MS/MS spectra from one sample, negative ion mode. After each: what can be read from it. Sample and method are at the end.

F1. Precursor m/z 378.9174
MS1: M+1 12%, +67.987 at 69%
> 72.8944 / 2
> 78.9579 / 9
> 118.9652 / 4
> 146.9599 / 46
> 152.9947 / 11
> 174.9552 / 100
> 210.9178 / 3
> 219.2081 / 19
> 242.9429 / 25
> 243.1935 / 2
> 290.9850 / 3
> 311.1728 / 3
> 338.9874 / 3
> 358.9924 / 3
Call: Likely inorganic or metal-containing ion. It comes off at 8.4 min. Energy setting: 40.

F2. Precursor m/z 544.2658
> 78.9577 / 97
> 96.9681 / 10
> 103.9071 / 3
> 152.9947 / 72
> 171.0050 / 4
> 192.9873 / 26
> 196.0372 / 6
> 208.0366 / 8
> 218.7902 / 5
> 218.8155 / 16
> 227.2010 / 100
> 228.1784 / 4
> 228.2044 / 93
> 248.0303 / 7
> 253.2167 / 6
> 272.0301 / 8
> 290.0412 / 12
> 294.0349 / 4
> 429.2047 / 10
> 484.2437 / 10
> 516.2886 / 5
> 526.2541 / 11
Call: Probably LPS 18:1, C24H46NO9P, as [M+Na-2H]-. Another ion of the same compound would help confirm this. The spectrum may be mixed. It comes off at 8.4 min. Energy setting: 40.
Peaks: m/z 526.2541 C24H42NNaO8P-; m/z 429.2047 C21H34O7P-; m/z 253.2167 C16H29O2-; m/z 227.2010 C14H27O2-; m/z 192.9873 C3H7NaO6P-; m/z 96.9681 H2O4P-; m/z 78.9577 O3P-

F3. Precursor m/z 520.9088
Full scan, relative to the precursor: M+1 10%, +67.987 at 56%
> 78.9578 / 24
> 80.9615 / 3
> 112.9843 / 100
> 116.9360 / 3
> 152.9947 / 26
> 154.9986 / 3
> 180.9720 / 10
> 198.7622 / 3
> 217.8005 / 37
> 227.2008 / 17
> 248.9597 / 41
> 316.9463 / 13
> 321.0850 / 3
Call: Likely inorganic or metal-containing ion. It comes off at 8.4 min. Energy setting: 40.

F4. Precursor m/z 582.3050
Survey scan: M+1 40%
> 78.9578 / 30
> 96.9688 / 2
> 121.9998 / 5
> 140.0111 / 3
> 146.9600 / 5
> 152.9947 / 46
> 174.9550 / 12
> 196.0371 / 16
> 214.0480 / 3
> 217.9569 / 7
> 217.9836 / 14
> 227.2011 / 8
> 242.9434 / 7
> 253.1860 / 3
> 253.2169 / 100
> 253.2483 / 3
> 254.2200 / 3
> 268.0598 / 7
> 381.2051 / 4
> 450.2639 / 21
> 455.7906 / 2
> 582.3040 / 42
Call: Best ion formula, uncertain: C26H49NO11P-. Likely class: Glycerophospholipids. It comes off at 8.4 min. Energy setting: 40.
Peaks: m/z 582.3040 precursor; m/z 268.0598 C15H10NO4-; m/z 253.2169 C16H29O2-; m/z 227.2011 C14H27O2-; m/z 217.9836 C6H5NO6P-; m/z 196.0371 C5H11NO5P-; m/z 152.9947 C3H6O5P-; m/z 121.9998 C2H5NO3P-; m/z 78.9578 O3P-

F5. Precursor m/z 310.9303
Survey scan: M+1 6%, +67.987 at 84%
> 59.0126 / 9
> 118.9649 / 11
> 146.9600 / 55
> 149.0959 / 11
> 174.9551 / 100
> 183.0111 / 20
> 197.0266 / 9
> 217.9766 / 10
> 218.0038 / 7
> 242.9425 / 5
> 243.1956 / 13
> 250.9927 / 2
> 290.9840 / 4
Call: Likely inorganic or metal-containing ion. It comes off at 8.4 min. Energy setting: 40.

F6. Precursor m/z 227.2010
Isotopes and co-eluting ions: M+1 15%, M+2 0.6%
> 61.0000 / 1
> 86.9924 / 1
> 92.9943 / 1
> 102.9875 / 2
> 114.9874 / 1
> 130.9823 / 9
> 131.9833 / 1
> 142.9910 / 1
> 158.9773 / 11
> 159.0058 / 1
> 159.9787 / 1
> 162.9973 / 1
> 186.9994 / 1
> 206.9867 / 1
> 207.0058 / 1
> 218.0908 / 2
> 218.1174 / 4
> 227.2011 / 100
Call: Best ion formula, uncertain: C14H27O2-. This scan alone may not settle the call. It comes off at 8.4 min. Energy setting: 40.

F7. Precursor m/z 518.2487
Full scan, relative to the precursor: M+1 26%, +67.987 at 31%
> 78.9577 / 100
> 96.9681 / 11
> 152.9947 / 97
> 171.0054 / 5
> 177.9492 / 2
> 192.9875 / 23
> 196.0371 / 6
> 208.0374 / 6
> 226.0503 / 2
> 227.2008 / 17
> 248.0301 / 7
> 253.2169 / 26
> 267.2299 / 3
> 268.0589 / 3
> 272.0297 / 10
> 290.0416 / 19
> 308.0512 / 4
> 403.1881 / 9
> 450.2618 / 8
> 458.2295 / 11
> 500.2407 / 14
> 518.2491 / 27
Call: Tentatively the lipid LPS 16:0 (C22H44NO9P, [M+Na-2H]-). Another ion of the same compound would help confirm this. It comes off at 8.4 min. Energy setting: 40.
Peaks: m/z 518.2491 precursor; m/z 458.2295 C22H37NO7P-; m/z 450.2618 C21H41NO7P-; m/z 403.1881 C19H32O7P-; m/z 253.2169 C16H29O2-; m/z 227.2008 C14H27O2-; m/z 192.9875 C3H7NaO6P-; m/z 96.9681 H2O4P-; m/z 78.9577 O3P-

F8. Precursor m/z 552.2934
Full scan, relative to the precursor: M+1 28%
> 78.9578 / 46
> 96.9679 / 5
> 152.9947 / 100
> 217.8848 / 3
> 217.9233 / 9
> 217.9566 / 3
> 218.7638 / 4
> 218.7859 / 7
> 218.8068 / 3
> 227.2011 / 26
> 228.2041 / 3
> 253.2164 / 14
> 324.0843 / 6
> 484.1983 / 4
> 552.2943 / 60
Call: Probably PS 19:0, C25H48NO10P, as [M-H]-. It comes off at 8.4 min. Energy setting: 40.
Peaks: m/z 552.2943 precursor; m/z 324.0843 C11H19NO8P-; m/z 253.2164 C16H29O2-; m/z 227.2011 C14H27O2-; m/z 152.9947 C3H6O5P-; m/z 78.9578 O3P-

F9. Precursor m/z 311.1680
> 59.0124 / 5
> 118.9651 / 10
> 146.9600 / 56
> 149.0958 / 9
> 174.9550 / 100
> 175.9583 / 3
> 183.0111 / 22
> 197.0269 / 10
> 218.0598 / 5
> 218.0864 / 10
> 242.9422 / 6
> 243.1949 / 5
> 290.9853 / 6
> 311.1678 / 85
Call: Best ion formula, uncertain: C17H27O3S-. This spectrum alone may not be enough to confirm it. Some main peaks are unassigned, so the spectrum may be mixed. The spectrum may be mixed. It comes off at 8.4 min. Energy setting: 40.

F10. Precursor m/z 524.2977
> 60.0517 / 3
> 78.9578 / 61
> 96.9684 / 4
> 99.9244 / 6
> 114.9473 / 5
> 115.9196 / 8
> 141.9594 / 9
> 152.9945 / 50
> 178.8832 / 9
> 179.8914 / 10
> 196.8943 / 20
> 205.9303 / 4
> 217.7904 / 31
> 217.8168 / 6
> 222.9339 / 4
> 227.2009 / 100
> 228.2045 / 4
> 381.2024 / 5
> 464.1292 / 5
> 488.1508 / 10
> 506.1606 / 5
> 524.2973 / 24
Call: Probably LPS 18:0, C24H48NO9P, as [M-H]-. The spectrum may be mixed. It comes off at 8.4 min. Energy setting: 40.
Peaks: m/z 524.2973 precursor; m/z 381.2024 C17H34O7P-; m/z 227.2009 C14H27O2-; m/z 152.9945 C3H6O5P-; m/z 78.9578 O3P-

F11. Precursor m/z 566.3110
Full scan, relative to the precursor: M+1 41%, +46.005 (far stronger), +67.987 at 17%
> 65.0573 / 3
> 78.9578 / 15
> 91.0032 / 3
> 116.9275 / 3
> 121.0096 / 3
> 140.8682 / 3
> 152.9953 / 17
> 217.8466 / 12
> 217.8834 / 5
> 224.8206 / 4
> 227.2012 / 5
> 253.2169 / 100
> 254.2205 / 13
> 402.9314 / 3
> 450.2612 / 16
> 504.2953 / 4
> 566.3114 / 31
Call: Best ion formula, uncertain: C26H49NO10P-. Another ion of the same compound would help confirm this. It comes off at 8.4 min. Energy setting: 40.
Peaks: m/z 566.3114 precursor; m/z 450.2612 C21H41NO7P-; m/z 253.2169 C16H29O2-; m/z 227.2012 C14H27O2-; m/z 152.9953 C3H6O5P-; m/z 78.9578 O3P-

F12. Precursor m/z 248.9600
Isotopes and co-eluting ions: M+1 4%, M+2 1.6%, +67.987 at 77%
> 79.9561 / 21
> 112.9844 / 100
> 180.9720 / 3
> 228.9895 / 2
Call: The ion is C10H2O6P-. Possibly formed in the source. Some main peaks are unassigned, so the spectrum may be mixed. It comes off at 8.4 min. Energy setting: 40.

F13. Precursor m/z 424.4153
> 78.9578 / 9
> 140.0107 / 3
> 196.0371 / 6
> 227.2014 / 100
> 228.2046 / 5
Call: Candidate ion formulas, none certain: C27H54NO2- 0.75. Top candidate: [M-H]- of C27H55NO2. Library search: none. The spectrum may be mixed. It comes off at 8.4 min. Energy setting: 40.

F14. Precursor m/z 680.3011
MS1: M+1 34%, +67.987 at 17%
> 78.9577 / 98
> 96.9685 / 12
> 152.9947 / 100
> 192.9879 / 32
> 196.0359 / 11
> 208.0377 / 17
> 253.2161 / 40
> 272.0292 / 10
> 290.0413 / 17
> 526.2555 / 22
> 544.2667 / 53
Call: Likely formula C27H52NO12P ([M-H+HCOONa]-, ion C28H52NNaO14P-). Another ion of the same compound would help confirm this. It comes off at 8.4 min. Energy setting: 40.
Peaks: m/z 544.2667 C26H43NO9P-; m/z 526.2555 C26H41NO8P-; m/z 272.0292 C8H12NNaO6P-; m/z 253.2161 C16H29O2-; m/z 192.9879 C3H7NaO6P-; m/z 96.9685 H2O4P-; m/z 78.9577 O3P-

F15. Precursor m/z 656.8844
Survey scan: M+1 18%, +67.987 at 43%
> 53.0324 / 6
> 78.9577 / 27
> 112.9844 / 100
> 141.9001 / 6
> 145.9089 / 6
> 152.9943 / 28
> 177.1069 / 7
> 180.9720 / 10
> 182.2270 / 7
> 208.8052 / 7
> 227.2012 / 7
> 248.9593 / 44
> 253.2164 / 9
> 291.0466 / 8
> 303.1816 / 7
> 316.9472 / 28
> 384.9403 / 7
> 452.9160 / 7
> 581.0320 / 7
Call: Likely inorganic or metal-containing ion. It comes off at 8.4 min. Energy setting: 40.

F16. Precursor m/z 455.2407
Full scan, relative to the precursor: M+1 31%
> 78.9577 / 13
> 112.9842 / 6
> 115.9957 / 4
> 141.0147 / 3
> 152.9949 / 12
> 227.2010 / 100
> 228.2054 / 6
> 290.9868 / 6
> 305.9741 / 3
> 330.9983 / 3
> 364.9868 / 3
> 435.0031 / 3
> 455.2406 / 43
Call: Tentatively the lipid LPG 14:0 (C20H41O9P, [M-H]-). This scan alone may not settle the call. It comes off at 8.4 min. Energy setting: 40.
Peaks: m/z 455.2406 precursor; m/z 227.2010 C14H27O2-; m/z 152.9949 C3H6O5P-; m/z 78.9577 O3P-

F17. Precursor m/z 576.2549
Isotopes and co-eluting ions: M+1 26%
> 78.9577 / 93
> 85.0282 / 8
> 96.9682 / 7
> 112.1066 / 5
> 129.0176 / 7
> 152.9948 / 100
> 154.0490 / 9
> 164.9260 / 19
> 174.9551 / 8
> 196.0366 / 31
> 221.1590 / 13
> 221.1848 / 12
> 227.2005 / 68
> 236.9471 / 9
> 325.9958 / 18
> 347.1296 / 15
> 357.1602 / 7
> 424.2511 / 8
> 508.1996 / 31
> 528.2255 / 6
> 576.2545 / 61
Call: Tentatively the lipid LPS 17:1 (C23H44NO9P, [M-H+HCOONa]-). Another ion of the same compound would help confirm this. It comes off at 8.4 min. Energy setting: 40.
Peaks: m/z 576.2545 precursor; m/z 357.1602 C21H26O3P-; m/z 227.2005 C14H27O2-; m/z 129.0176 C5H5O4-; m/z 96.9682 H2O4P-; m/z 85.0282 C4H5O2-; m/z 78.9577 O3P-

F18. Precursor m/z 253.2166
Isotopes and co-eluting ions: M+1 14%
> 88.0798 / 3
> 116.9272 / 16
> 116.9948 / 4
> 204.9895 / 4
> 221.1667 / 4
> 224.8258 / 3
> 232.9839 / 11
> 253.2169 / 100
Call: Best ion formula, uncertain: C16H29O2-. Possibly formed in the source. It comes off at 8.4 min. Energy setting: 40.

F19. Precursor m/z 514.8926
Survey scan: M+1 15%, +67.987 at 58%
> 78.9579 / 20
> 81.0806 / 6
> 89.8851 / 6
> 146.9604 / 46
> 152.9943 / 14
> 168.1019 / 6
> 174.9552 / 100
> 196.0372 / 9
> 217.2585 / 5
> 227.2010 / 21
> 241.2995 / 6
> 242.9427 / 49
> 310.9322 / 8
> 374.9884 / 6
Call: Likely inorganic or metal-containing ion. It comes off at 8.4 min. Energy setting: 40.

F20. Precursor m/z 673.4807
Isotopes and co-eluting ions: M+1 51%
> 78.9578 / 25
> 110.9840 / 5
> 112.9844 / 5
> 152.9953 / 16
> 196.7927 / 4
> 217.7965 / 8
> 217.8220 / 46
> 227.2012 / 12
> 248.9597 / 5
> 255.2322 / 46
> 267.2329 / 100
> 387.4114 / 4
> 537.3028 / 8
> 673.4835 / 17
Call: Likely formula C37H71O8P ([M-H]-, ion C37H70O8P-). Likely class: Glycerophospholipids. It comes off at 8.4 min. Energy setting: 40.
Peaks: m/z 673.4835 precursor; m/z 267.2329 C17H31O2-; m/z 255.2322 C16H31O2-; m/z 227.2012 C14H27O2-; m/z 152.9953 C3H6O5P-; m/z 110.9840 CH4O4P-; m/z 78.9578 O3P-
Chance of each structure for C37H71O8P [M-H]-: CCCCCCCC=CCCCCCCCC(=O)OC(COC(=O)CCCCCCCCCCCCCCC)COP(=O)(O)OC: 0.16; none of these: 0.84

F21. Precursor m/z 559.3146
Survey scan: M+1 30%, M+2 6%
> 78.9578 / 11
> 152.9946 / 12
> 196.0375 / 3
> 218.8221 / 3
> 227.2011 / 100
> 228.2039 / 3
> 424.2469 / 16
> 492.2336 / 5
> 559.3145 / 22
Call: Candidate ion formulas, none certain: C27H48N2O8P- 0.11. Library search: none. It comes off at 8.4 min. Energy setting: 40.

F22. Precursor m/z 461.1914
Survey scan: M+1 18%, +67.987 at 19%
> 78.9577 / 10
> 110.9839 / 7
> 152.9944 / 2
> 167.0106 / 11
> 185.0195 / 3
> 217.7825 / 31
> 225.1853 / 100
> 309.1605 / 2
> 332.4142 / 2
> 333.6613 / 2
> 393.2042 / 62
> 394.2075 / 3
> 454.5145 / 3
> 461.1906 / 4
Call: Likely formula C18H35O7P ([M-H+HCOONa]-, ion C19H35NaO9P-). Another ion of the same compound would help confirm this. It comes off at 8.4 min. Energy setting: 40.
Peaks: m/z 461.1906 precursor; m/z 393.2042 C18H34O7P-; m/z 225.1853 C14H25O2-; m/z 78.9577 O3P-

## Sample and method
Source: Edwardsiella tarda
Instrument: Agilent 6470A
Time: 5 h
Treatment: control (no arginine)
Material: Bacterial cells
Strain: ATCC 15947
Medium: M9 minimal medium
Run details: sample source: Wild-type
Project: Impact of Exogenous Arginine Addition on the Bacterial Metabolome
